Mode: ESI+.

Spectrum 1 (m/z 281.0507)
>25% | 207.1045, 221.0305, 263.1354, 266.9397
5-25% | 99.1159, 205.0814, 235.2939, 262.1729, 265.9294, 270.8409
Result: Neutral losses: C2H4O2 to 221.0305. tR 7.6 min.

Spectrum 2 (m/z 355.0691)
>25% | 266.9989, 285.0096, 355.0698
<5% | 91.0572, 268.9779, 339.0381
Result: Reads as siloxane background ion. Confidence 0.95. tR 7.9 min.

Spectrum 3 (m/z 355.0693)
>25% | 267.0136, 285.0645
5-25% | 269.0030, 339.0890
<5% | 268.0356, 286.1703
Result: Reads as siloxane background ion. This scan alone may not settle the call. Confidence 0.93. tR 7.6 min.

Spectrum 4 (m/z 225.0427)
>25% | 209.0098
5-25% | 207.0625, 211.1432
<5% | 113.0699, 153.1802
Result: Ranked ion formulas (unconfirmed): C10H10ClN2O2+ 0.60. Top candidate: [M+H]+ of C10H9ClN2O2. tR 7.3 min.

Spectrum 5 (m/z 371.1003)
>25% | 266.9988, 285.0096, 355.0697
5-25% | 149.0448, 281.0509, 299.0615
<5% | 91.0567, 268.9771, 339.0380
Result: Reads as siloxane background ion. This scan alone may not settle the call. Confidence 0.93. tR 7.9 min.

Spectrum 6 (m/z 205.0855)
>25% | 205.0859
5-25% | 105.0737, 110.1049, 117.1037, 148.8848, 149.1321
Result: Tentative composition C12H13O3+. This scan alone may not settle the call. tR 7.8 min.

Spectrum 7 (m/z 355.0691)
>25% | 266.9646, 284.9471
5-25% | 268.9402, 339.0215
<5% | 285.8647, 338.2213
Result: Reads as siloxane background ion. This scan alone may not settle the call. Confidence 0.93. tR 7.9 min.

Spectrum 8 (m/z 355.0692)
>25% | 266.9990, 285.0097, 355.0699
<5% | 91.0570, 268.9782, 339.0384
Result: Reads as siloxane background ion. Confidence 0.95. tR 7.8 min.

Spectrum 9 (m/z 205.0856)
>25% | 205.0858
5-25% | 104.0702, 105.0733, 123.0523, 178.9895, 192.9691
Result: Tentative composition C12H13O3+. This scan alone may not settle the call. tR 7.6 min.

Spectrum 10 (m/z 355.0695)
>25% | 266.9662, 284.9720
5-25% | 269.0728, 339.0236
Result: Reads as siloxane background ion. This scan alone may not settle the call. Confidence 0.93. tR 7.4 min.

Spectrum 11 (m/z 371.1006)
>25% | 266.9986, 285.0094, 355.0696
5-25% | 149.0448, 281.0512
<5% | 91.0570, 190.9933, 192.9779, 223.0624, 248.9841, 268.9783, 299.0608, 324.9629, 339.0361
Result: Reads as siloxane background ion. This scan alone may not settle the call. Confidence 0.90. tR 7.6 min.

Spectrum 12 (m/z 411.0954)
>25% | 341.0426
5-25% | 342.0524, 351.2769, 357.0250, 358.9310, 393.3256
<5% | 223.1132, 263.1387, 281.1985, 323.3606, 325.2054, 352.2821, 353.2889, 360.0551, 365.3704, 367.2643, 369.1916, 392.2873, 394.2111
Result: Reads as siloxane background ion. This scan alone may not settle the call. Confidence 0.93. tR 7.3 min.

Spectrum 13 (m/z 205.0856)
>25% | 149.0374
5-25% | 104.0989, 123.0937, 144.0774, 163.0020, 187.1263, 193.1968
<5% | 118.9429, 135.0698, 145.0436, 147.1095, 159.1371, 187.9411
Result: Tentative composition C12H13O3+. tR 8.0 min.

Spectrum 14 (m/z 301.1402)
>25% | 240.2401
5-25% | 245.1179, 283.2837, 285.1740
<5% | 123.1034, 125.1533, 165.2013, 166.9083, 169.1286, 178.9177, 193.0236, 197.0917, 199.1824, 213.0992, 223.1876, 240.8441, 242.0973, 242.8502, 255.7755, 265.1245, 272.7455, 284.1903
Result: Composition C16H22NaO4+; not identified further. Another ion of the same compound would help confirm this. tR 7.8 min.

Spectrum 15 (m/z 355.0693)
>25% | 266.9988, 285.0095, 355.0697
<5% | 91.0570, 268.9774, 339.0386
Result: Reads as siloxane background ion. Confidence 0.95. tR 7.6 min.

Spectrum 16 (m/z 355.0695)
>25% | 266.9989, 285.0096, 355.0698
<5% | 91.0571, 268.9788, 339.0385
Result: Reads as siloxane background ion. Confidence 0.95. tR 7.4 min.

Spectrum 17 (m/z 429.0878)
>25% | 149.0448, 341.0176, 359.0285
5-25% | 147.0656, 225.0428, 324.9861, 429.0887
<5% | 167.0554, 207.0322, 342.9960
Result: Reads as siloxane background ion. Confidence 0.95. tR 7.6 min.

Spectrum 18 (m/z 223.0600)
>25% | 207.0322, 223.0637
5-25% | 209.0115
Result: Reads as siloxane background ion. Confidence 0.95. tR 7.5 min.

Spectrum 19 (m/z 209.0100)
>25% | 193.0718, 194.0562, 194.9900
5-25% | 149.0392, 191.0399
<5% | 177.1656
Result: Reads as inorganic or metal-containing ion. This scan alone may not settle the call. Confidence 0.77. tR 7.5 min.

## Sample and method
Mass spectrometer: LTQ Velos ETD
Run type: blank
Method: LC-MS/MS lipidomics, positive mode
Data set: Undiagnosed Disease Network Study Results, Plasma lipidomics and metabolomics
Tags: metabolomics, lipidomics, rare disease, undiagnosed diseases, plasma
